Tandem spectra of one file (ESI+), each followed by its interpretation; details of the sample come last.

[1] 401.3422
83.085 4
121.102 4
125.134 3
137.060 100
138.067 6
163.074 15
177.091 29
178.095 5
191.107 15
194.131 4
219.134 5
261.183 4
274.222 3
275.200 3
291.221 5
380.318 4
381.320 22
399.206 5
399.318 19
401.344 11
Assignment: Best ion formula, uncertain: C27H45O2+. A better scan would help confirm this. Estimated probability 0.76. Retention time: 449 s.
Peak assignments: 83.085 C6H11+; 137.060 C8H9O2+; 177.091 C11H13O2+; 191.107 C12H15O2+; 401.344 C27H45O2+ (precursor)

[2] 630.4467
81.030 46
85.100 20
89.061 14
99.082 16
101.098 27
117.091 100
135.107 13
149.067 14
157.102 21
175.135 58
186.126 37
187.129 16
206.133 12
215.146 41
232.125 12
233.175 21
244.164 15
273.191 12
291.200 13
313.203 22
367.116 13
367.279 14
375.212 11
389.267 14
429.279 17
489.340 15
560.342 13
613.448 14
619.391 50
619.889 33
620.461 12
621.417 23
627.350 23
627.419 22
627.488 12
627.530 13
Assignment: Small ions: 157.102 C12H13+, 117.091 C6H13O2+. No formula scored well. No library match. Retention time: 456 s.

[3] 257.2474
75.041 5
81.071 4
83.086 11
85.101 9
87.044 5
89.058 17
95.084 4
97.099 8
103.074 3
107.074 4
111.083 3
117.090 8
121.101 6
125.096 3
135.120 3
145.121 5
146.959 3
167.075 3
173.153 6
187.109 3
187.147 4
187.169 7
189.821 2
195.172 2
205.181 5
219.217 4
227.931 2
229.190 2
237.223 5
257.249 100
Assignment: Likely formula C16H32O2 ([M+H]+, ion C16H33O2+). Retention time: 450 s.

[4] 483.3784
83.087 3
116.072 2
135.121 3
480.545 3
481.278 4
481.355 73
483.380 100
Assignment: Best ion formula, uncertain: C30H52NaO3+. A better scan would help confirm this. Retention time: 459 s.

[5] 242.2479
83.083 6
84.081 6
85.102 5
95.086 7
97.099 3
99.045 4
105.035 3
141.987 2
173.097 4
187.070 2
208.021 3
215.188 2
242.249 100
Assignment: Best ion formula, uncertain: C15H32NO+. Retention time: 448 s.

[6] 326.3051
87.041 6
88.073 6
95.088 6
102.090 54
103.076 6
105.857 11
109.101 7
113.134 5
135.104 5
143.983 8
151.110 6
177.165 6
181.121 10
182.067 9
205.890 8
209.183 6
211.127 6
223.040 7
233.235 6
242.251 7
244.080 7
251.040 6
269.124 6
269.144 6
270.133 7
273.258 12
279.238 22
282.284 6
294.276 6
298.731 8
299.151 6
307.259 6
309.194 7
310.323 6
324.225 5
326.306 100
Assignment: Ion formula C20H40NO2+; adduct and structure open. Retention time: 448 s.

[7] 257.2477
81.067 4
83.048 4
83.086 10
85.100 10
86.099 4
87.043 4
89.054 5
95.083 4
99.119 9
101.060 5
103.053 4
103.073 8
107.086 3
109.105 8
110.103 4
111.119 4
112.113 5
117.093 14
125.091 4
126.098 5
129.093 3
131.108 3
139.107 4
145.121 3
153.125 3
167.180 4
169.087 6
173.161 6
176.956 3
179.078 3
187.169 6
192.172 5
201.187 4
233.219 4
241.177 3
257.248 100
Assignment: Ion formula C16H33O2+; adduct and structure open. Retention time: 452 s.

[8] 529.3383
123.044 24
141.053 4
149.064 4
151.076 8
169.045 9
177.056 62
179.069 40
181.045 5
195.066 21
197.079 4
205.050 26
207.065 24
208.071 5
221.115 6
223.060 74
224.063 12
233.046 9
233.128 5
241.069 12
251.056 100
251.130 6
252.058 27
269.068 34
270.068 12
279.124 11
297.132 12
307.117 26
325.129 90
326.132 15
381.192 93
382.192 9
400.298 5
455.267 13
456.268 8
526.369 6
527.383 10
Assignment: Best ion formula, uncertain: C28H49O9+. Retention time: 449 s.

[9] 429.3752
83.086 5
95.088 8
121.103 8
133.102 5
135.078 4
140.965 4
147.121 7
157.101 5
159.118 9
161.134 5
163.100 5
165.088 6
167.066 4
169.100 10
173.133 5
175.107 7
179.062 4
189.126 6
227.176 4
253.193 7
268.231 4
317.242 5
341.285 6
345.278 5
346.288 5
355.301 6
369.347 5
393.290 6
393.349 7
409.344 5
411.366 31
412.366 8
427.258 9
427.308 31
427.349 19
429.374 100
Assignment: Small ions: 173.133 C13H17+, 157.101 C12H13+, 83.086 C6H11+. No formula scored well. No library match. Retention time: 450 s.

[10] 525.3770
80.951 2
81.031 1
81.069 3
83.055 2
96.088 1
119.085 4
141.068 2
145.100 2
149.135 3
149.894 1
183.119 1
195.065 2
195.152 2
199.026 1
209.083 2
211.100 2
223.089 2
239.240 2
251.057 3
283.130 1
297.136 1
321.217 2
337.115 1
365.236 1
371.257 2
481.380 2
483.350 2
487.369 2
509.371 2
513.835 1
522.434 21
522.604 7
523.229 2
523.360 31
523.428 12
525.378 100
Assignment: Ion formula C28H54NaO7+; adduct and structure open. A better scan would help confirm this. Retention time: 459 s.

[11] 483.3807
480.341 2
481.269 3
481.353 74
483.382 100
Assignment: Ion formula C30H52NaO3+; adduct and structure open. A better scan would help confirm this. Retention time: 460 s.

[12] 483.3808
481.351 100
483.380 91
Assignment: Best ion formula, uncertain: C30H52NaO3+. A better scan would help confirm this. Retention time: 459 s.

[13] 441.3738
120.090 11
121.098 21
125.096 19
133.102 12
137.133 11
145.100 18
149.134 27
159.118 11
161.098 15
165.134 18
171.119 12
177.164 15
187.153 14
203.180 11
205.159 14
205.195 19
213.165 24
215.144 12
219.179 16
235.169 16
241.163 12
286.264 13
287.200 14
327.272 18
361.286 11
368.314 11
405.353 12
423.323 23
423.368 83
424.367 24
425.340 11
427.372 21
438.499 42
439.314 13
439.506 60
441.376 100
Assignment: Mass differences fit 2 H2O to 405.353. Small ions: 137.133 C10H17+, 125.096 C8H13O+. No formula scored well. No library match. Retention time: 446 s.

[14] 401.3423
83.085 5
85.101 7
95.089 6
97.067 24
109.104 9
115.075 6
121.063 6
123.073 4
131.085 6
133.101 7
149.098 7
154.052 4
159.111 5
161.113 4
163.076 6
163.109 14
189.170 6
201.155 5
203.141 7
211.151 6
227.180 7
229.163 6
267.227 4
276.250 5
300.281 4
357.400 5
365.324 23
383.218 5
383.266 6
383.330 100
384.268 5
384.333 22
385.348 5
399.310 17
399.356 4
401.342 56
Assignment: Likely formula C27H44O2 ([M+H]+, ion C27H45O2+). Estimated probability 0.78. Retention time: 460 s.
Peak assignments: 83.085 C6H11+; 85.101 C6H13+; 115.075 C6H11O2+; 131.085 C10H11+; 133.101 C10H13+; 163.076 C10H11O2+; 227.180 C17H23+ (loss of C10H22O2); 383.330 C27H43O+ (loss of H2O); 401.342 C27H45O2+ (precursor)
Ranked candidates for C27H44O2 [M+H]+: alfacalcidol, C=C1C(=CC=C2CCCC3(C)C2CCC3C(C)CCCC(C)C)CC(O)CC1O: 19%; cholesta-5,7-dien-3beta,4beta-diol, CC(C)CCCC(C)C1CCC2C3=CC=C4C(O)C(O)CCC4(C)C3CCC21C: 3%; not listed: 78%

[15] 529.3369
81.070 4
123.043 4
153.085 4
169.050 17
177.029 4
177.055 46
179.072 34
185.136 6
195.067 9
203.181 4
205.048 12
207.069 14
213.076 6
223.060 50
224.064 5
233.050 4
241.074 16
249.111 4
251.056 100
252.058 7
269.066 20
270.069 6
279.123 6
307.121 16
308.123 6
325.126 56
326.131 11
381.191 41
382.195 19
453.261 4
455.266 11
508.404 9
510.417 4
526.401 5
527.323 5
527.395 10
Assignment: Best ion formula, uncertain: C28H49O9+. Estimated probability 0.68. Retention time: 449 s.
Peak assignments: 81.070 C6H9+; 169.050 C8H9O4+; 177.055 C10H9O3+; 213.076 C10H13O5+; 223.060 C11H11O5+; 251.056 C12H11O6+; 269.066 C12H13O7+; 279.123 C15H19O5+; 455.266 C24H39O8+ (loss of C4H10O)

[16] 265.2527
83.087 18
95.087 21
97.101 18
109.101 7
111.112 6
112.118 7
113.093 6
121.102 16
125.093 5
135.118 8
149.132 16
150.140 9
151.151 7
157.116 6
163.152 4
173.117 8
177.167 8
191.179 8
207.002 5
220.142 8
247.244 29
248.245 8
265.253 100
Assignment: Ion formula C18H33O+; adduct and structure open. A better scan would help confirm this. Retention time: 458 s.

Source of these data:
Organism or sample type: Homo sapiens
Mass spectrometer: maXis
Sample metadata: material: feces
Project: Danone fermentation study
Keywords: fecal, fermentation, fermented foods
Accession: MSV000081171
